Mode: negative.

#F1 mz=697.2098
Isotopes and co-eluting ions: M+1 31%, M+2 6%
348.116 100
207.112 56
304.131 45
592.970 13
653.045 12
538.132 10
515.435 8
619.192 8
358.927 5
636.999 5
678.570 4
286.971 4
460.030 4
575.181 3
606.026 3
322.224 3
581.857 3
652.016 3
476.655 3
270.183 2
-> Tentatively Ampicillin, CC1(C)SC2C(NC(=O)C(N)c3ccccc3)C(=O)N2C1C(=O)O or a related isomer (C16H19N3O4S, [2M-H]-). Another ion of the same compound would help confirm this. RT = 2.4 min Collision energy 35.

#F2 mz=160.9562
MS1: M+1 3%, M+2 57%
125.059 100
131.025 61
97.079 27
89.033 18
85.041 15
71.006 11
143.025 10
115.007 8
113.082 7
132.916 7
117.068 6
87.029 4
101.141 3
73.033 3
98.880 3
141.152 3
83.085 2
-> The ion is C6H3Cl2O-. May be an in-source fragment. Some main peaks are unassigned, so the spectrum may be mixed. RT = 2.5 min Collision energy 35.

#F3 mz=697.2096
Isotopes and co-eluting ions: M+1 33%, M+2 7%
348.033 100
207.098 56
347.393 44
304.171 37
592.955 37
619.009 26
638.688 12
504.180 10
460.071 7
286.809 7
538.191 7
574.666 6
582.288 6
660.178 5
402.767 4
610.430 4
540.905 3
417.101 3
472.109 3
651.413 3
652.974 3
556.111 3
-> Tentatively Ampicillin, CC1(C)SC2C(NC(=O)C(N)c3ccccc3)C(=O)N2C1C(=O)O or a related isomer (C16H19N3O4S, [2M-H]-). Another ion of the same compound would help confirm this. RT = 2.5 min Collision energy 35.

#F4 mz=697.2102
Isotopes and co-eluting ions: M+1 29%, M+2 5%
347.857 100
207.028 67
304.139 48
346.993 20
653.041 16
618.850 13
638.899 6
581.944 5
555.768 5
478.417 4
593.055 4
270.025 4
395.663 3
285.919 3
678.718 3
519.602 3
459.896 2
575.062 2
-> Ion formula probably C32H37N6O8S2-. Another ion of the same compound would help confirm this. RT = 2.5 min Collision energy 35.

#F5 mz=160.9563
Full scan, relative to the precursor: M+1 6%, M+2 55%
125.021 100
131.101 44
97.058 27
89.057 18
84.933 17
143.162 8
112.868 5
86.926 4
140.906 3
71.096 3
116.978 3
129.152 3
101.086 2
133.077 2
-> Ion formula probably C6H3Cl2O-. May be an in-source fragment. Some main peaks are unassigned, so the spectrum may be mixed. RT = 2.5 min Collision energy 35.

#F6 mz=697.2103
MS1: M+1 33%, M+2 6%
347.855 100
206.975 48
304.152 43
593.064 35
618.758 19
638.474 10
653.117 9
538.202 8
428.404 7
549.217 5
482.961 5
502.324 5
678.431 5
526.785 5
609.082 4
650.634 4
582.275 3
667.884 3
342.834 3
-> Ion formula probably C32H37N6O8S2-. Another ion of the same compound would help confirm this. Some main peaks are unassigned, so the spectrum may be mixed. RT = 2.5 min Collision energy 35.

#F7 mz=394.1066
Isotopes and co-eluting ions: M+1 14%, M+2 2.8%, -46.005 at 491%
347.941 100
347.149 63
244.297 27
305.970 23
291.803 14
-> Ion formula probably C17H20N3O6S-. Another ion of the same compound would help confirm this. Some main peaks are unassigned, so the spectrum may be mixed. RT = 2.5 min Collision energy 35.

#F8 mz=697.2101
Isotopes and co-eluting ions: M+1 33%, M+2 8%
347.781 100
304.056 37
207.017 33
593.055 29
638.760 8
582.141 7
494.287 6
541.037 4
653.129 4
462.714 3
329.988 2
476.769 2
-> Ion formula probably C32H37N6O8S2-. Another ion of the same compound would help confirm this. Some main peaks are unassigned, so the spectrum may be mixed. RT = 2.5 min Collision energy 35.

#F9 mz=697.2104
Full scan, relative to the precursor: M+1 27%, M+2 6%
347.942 100
304.016 54
207.096 27 C11H15N2S-
619.030 25
537.788 21
593.126 20
544.805 7
472.040 5 C19H14N5O6S2-
653.232 5
617.033 5
540.875 5
346.865 4
575.058 3
322.364 3
329.891 3
287.241 2
541.645 2
296.131 2
438.467 2
304.707 2
478.136 2
-> Tentatively Ampicillin, CC1(C)SC2C(NC(=O)C(N)c3ccccc3)C(=O)N2C1C(=O)O or a related isomer (C16H19N3O4S, [2M-H]-). Another ion of the same compound would help confirm this. RT = 2.6 min Collision energy 35.

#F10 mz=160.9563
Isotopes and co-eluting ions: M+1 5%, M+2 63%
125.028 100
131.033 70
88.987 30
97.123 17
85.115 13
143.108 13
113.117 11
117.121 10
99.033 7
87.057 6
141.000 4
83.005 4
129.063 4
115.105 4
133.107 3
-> Ion formula probably C6H3Cl2O-. May be an in-source fragment. Some main peaks are unassigned, so the spectrum may be mixed. RT = 2.6 min Collision energy 35.

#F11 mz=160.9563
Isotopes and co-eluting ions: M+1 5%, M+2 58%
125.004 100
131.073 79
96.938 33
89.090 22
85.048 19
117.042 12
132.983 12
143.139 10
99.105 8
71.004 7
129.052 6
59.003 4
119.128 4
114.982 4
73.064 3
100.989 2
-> Ion formula probably C6H3Cl2O-. May be an in-source fragment. Some main peaks are unassigned, so the spectrum may be mixed. RT = 2.6 min Collision energy 35.

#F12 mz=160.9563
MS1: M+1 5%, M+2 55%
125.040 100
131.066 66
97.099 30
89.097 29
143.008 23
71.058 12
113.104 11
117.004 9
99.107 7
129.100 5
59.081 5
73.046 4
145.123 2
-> Ion formula probably C6H3Cl2O-. May be an in-source fragment. Some main peaks are unassigned, so the spectrum may be mixed. RT = 2.7 min Collision energy 35.

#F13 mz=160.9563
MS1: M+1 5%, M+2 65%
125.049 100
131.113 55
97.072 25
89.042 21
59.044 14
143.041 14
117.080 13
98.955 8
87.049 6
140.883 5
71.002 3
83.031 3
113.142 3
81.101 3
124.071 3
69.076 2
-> Ion formula probably C6H3Cl2O-. May be an in-source fragment. Some main peaks are unassigned, so the spectrum may be mixed. RT = 2.7 min Collision energy 35.

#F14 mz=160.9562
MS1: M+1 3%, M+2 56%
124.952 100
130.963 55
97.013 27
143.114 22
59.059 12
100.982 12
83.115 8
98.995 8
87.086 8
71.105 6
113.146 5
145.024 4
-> Ion formula probably C6H3Cl2O-. May be an in-source fragment. Some main peaks are unassigned, so the spectrum may be mixed. RT = 2.8 min Collision energy 35.

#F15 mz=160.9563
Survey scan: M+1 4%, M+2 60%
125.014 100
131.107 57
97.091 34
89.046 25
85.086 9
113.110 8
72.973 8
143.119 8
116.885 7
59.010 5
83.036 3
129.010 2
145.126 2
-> Ion formula probably C6H3Cl2O-. May be an in-source fragment. Some main peaks are unassigned, so the spectrum may be mixed. RT = 2.8 min Collision energy 35.

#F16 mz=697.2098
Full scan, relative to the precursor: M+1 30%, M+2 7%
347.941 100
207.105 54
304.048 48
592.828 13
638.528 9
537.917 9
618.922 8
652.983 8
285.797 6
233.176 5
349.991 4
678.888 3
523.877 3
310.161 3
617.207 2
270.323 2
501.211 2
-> Tentatively Ampicillin, CC1(C)SC2C(NC(=O)C(N)c3ccccc3)C(=O)N2C1C(=O)O or a related isomer (C16H19N3O4S, [2M-H]-). Another ion of the same compound would help confirm this. RT = 2.8 min Collision energy 35.

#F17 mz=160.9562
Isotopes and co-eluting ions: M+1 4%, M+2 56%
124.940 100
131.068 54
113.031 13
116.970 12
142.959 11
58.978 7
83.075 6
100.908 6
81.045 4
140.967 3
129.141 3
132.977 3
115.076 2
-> Ion formula probably C6H3Cl2O-. May be an in-source fragment. Some main peaks are unassigned, so the spectrum may be mixed. RT = 2.8 min Collision energy 35.

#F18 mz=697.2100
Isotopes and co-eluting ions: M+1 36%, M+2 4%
347.920 100
207.128 39 C7H19N4OS-
304.086 29
592.956 19
652.840 6
546.988 5
287.194 4
613.035 4
653.628 3
460.138 3
638.952 3
416.381 3
464.258 3
270.134 3
-> Tentatively Ampicillin, CC1(C)SC2C(NC(=O)C(N)c3ccccc3)C(=O)N2C1C(=O)O or a related isomer (C16H19N3O4S, [2M-H]-). Another ion of the same compound would help confirm this. RT = 2.8 min Collision energy 35.

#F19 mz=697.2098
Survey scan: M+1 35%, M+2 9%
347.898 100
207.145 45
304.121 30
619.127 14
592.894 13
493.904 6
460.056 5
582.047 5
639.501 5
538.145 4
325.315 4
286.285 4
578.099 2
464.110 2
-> Ion formula probably C32H37N6O8S2-. Another ion of the same compound would help confirm this. Some main peaks are unassigned, so the spectrum may be mixed. RT = 2.9 min Collision energy 35.

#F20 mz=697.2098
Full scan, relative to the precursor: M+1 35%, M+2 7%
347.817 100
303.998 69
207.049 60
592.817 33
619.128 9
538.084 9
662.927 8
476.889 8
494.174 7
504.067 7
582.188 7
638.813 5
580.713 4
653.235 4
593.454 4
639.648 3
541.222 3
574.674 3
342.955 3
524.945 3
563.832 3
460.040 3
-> Ion formula probably C32H37N6O8S2-. Another ion of the same compound would help confirm this. Some main peaks are unassigned, so the spectrum may be mixed. RT = 2.9 min Collision energy 35.

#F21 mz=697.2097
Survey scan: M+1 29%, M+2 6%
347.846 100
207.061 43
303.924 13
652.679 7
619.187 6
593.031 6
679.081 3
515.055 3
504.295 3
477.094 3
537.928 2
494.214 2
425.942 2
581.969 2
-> Ion formula probably C32H37N6O8S2-. Another ion of the same compound would help confirm this. Some main peaks are unassigned, so the spectrum may be mixed. RT = 2.9 min Collision energy 35.

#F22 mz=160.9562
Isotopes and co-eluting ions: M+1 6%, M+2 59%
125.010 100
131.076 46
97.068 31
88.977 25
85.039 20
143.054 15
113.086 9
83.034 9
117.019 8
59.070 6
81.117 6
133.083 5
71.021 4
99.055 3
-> Ion formula probably C6H3Cl2O-. May be an in-source fragment. Some main peaks are unassigned, so the spectrum may be mixed. RT = 2.9 min Collision energy 35.

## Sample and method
Listed for the study as a whole: Jatropha curcas, blank sample
Acquired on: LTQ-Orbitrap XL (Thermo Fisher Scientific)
Run details: isolate: KDRI2022_SE15_JC0002; dev stage: stage 2; tissue: fruit; organism: Jatropha curcas
Project: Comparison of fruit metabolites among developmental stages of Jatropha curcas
